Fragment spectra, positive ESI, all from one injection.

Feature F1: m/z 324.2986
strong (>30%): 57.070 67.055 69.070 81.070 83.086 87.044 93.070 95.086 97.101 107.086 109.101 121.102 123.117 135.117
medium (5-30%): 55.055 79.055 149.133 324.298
Best ion formula, uncertain: C21H39O2+. The selected precursor is its M+1 isotope peak. (p = 0.75). tR 363 s.

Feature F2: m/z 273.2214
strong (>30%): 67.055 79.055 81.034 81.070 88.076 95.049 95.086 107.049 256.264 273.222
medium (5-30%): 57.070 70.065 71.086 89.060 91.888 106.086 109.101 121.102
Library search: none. No confident formula. By mass alone: 121.102 C9H13+, 109.101 C8H13+, 107.049 C7H7O+, 95.086 C7H11+, 95.049 C6H7O+, 81.070 C6H9+, 81.034 C5H5O+, 79.055 C6H7+, 71.086 C5H11+, 70.065 C4H8N+, 67.055 C5H7+, 57.070 C4H9+. tR 363 s.

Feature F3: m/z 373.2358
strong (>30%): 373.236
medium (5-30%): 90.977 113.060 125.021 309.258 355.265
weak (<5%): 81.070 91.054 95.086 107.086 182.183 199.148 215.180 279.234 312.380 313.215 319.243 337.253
Best ion formula, uncertain: C21H34NaO4+. A better scan would help confirm this. (p = 0.83). tR 364 s.
Peaks:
- 81.070 C6H9+
- 91.054 C7H7+
- 95.086 C7H11+
- 107.086 C8H11+
- 113.060 C6H9O2+
- 125.021 C4H6NaO3+
- 199.148 C15H19+
- 215.180 C16H23+
- 313.215 C19H30NaO2+ (C2H4O2 lost)
- 373.236 C21H34NaO4+ precursor

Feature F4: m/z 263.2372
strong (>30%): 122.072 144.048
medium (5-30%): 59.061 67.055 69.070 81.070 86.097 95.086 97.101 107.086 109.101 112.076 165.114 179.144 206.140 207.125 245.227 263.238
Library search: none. No confident formula. Precursor loses H2O to 245.227. By mass alone: 109.101 C8H13+, 107.086 C8H11+, 97.101 C7H13+, 95.086 C7H11+, 81.070 C6H9+, 69.070 C5H9+, 67.055 C5H7+, 59.061 C2H7N2+. tR 366 s.

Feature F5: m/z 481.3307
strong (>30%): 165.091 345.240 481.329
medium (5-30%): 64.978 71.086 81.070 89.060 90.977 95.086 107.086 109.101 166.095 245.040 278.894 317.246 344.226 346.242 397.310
Best ion formula, uncertain: C29H46NaO4+. (p = 0.69). tR 367 s.
Peaks:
- 71.086 C5H11+
- 81.070 C6H9+
- 95.086 C7H11+
- 107.086 C8H11+
- 109.101 C8H13+
- 165.091 C10H13O2+
- 317.246 C19H34NaO2+
- 345.240 C20H34NaO3+
- 397.310 C25H42NaO2+ (C4H4O2 lost)
- 481.329 C29H46NaO4+ precursor

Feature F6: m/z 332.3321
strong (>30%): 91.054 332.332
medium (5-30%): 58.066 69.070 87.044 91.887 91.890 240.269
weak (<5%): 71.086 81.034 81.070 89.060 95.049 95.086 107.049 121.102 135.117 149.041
Likely Benzyl-dimethyl-tetradecylammonium, CCCCCCCCCCCCCC[N+](C)(C)Cc1ccccc1 or a close isomer (C23H42N, [M]+). (p = 0.90). tR 367 s.
Structure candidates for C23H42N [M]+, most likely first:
- Benzyl-dimethyl-tetradecylammonium, CCCCCCCCCCCCCC[N+](C)(C)Cc1ccccc1: 90%
- none of these: 10%
Peaks:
- 58.066 C3H8N+
- 69.070 C5H9+
- 71.086 C5H11+
- 81.070 C6H9+
- 91.054 C7H7+
- 95.086 C7H11+
- 121.102 C9H13+
- 135.117 C10H15+
- 240.269 C16H34N+ (C7H8 lost)
- 332.332 C23H42N+ precursor

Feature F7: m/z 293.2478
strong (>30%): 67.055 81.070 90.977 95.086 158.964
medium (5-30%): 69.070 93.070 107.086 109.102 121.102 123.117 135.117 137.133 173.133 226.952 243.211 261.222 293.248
The ion is C19H33O2+. (p = 1.00). tR 369 s.
Peaks:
- 67.055 C5H7+
- 69.070 C5H9+
- 81.070 C6H9+
- 93.070 C7H9+
- 95.086 C7H11+
- 107.086 C8H11+
- 109.102 C8H13+
- 121.102 C9H13+
- 123.117 C9H15+
- 135.117 C10H15+
- 137.133 C10H17+
- 243.211 C18H27+ (CH6O2 lost)
- 261.222 C18H29O+ (CH4O lost)
- 293.248 C19H33O2+ precursor

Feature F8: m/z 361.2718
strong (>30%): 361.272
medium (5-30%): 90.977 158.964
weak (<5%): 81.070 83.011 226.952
The ion is C21H38NaO3+. Another ion of the same compound would help confirm this. tR 370 s.

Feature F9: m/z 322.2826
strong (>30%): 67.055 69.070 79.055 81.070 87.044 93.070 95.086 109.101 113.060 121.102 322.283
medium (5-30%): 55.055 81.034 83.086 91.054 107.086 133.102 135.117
Best ion formula, uncertain: C21H37O2+. The selected precursor is its M+1 isotope peak. (p = 0.89). tR 372 s.

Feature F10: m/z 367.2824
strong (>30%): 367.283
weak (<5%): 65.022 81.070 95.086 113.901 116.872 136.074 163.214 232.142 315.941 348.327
Best ion formula, uncertain: C20H40NaO4+. Another ion of the same compound would help confirm this. tR 373 s.

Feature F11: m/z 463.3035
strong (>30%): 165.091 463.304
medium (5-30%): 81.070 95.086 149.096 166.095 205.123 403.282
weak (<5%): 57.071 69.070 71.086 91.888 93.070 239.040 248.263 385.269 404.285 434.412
Ion C25H44NaO6+, likely [M+Na]+ of C25H44O6; structure open. Another ion of the same compound would help confirm this. (p = 0.90). tR 373 s.
Peaks:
- 69.070 C5H9+
- 71.086 C5H11+
- 81.070 C6H9+
- 95.086 C7H11+
- 149.096 C10H13O+
- 165.091 C10H13O2+
- 205.123 C13H17O2+
- 403.282 C23H40NaO4+ (C2H4O2 lost)
- 463.304 C25H44NaO6+ precursor

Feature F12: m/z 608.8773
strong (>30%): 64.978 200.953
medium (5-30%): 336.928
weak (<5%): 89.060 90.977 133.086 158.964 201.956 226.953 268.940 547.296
Reads as inorganic or metal-containing ion. (p = 0.80). tR 376 s.

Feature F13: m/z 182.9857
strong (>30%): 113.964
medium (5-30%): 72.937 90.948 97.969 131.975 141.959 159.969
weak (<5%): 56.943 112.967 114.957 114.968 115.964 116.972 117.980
Reads as inorganic or metal-containing ion. (p = 0.80). tR 376 s.

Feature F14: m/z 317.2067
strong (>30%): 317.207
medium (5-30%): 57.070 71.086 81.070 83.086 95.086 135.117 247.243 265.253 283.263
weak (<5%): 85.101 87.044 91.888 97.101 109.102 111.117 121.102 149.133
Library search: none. No confident formula. By mass alone: 149.133 C11H17+, 135.117 C10H15+, 121.102 C9H13+, 111.117 C8H15+, 109.102 C8H13+, 97.101 C7H13+, 95.086 C7H11+, 87.044 C4H7O2+, 85.101 C6H13+, 83.086 C6H11+, 81.070 C6H9+, 71.086 C5H11+, 57.070 C4H9+. tR 377 s.

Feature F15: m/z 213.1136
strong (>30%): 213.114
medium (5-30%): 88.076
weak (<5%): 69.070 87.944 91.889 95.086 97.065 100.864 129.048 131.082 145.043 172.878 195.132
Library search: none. No confident formula. By mass alone: 97.065 C6H9O+, 95.086 C7H11+, 69.070 C5H9+. tR 378 s.

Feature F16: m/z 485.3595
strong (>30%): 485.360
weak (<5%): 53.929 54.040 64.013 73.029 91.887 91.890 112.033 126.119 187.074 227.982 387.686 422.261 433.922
Best ion formula, uncertain: C29H50NaO4+. Another ion of the same compound would help confirm this. tR 379 s.

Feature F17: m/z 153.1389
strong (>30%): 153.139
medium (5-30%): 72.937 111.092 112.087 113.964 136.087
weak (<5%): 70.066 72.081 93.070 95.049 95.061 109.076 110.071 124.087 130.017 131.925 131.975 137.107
Best ion formula, uncertain: C9H17N2+. Another ion of the same compound would help confirm this. tR 380 s.

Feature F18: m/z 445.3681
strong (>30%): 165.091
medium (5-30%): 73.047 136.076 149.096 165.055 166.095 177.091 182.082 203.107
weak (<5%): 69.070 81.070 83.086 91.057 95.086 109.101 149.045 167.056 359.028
Ion C29H49O3+, likely [M+H]+ of C29H48O3; structure open. (p = 0.84). tR 382 s.
Peaks:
- 149.096 C10H13O+
- 165.055 C9H9O3+
- 165.091 C10H13O2+
- 177.091 C11H13O2+
- 203.107 C13H15O2+

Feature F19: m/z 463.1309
strong (>30%): 165.091 223.064 225.043 281.051 299.062
medium (5-30%): 73.047 91.058 149.045 166.095 167.056 224.063 227.022 285.010 297.083 300.062 301.060 355.071 394.266
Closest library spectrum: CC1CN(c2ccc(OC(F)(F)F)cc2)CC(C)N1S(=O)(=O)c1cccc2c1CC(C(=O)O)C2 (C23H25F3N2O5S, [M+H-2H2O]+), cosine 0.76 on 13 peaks; too weak to name it. No confident formula. By mass alone: 149.045 C5H9O5+. tR 382 s.

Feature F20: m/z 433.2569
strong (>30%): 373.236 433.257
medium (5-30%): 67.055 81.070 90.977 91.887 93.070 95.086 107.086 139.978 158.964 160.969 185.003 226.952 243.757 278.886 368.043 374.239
The ion is C23H38NaO6+. tR 382 s.

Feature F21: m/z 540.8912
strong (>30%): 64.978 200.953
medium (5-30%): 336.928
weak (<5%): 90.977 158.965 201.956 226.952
Reads as inorganic or metal-containing ion. (p = 0.80). tR 383 s.

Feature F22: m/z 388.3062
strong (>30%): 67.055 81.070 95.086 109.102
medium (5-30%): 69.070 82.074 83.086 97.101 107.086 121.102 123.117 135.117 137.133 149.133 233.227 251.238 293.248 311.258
Tentatively 1,4r-diacetoxy-2r-hydroxy-n-heptadeca-16-ene, C=CCCCCCCCCCCCC(CC(O)COC(C)=O)OC(C)=O or a related isomer (C21H38O5, [M+NH4]+). Class: Fatty Acyls. (p = 0.51). tR 383 s.
Structure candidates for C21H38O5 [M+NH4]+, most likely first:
- 1,4r-diacetoxy-2r-hydroxy-n-heptadeca-16-ene, C=CCCCCCCCCCCCC(CC(O)COC(C)=O)OC(C)=O: 23%
- 1,2r-diacetoxy-4r-hydroxy-n-heptadeca-16-ene, C=CCCCCCCCCCCCC(O)CC(COC(C)=O)OC(C)=O: 10%
- [(2R,4R)-2-acetyloxy-1-hydroxyheptadec-16-en-4-yl] acetate, C=CCCCCCCCCCCCC(CC(CO)OC(C)=O)OC(C)=O: 6%
- none of these: 61%
Peaks:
- 67.055 C5H7+
- 69.070 C5H9+
- 81.070 C6H9+
- 83.086 C6H11+
- 95.086 C7H11+
- 97.101 C7H13+
- 107.086 C8H11+
- 109.102 C8H13+
- 121.102 C9H13+
- 123.117 C9H15+
- 135.117 C10H15+
- 137.133 C10H17+
- 149.133 C11H17+
- 251.238 C17H31O+
- 293.248 C19H33O2+ (C2H9NO3 lost)
- 311.258 C19H35O3+ (C2H7NO2 lost)

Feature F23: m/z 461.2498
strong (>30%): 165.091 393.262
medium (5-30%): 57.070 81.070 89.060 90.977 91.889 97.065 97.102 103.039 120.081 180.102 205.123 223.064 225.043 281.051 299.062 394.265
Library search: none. Formula candidates: C21H37N2O9+ (67% of fragment height). By mass alone: 120.081 C8H10N+, 103.039 C4H7O3+, 97.102 C7H13+, 97.065 C6H9O+, 89.060 C4H9O2+, 81.070 C6H9+, 57.070 C4H9+. tR 384 s.

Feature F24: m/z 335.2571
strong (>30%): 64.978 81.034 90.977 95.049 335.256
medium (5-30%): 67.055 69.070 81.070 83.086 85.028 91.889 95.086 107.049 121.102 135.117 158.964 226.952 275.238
Best ion formula, uncertain: C19H36NaO3+. A better scan would help confirm this. (p = 0.72). tR 385 s.
Peaks:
- 67.055 C5H7+
- 69.070 C5H9+
- 81.034 C5H5O+
- 81.070 C6H9+
- 83.086 C6H11+
- 85.028 C4H5O2+
- 95.049 C6H7O+
- 95.086 C7H11+
- 107.049 C7H7O+
- 121.102 C9H13+
- 135.117 C10H15+
- 275.238 C19H31O+ (H5NaO2 lost)
- 335.256 C19H36NaO3+ precursor

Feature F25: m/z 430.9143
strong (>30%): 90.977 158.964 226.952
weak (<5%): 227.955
Likely salt cluster ion: C6H6O12Na7+. (p = 0.84). tR 385 s.

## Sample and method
Organism: Homo sapiens
Mass spectrometer: Q Exactive
Preparation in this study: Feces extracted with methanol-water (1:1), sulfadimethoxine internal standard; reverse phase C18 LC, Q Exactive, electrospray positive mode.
Treatment: omnivore diet
Material: feces
Method: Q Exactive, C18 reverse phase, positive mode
Material form: aqueous
Extract: methanol-water (1:1)
Study: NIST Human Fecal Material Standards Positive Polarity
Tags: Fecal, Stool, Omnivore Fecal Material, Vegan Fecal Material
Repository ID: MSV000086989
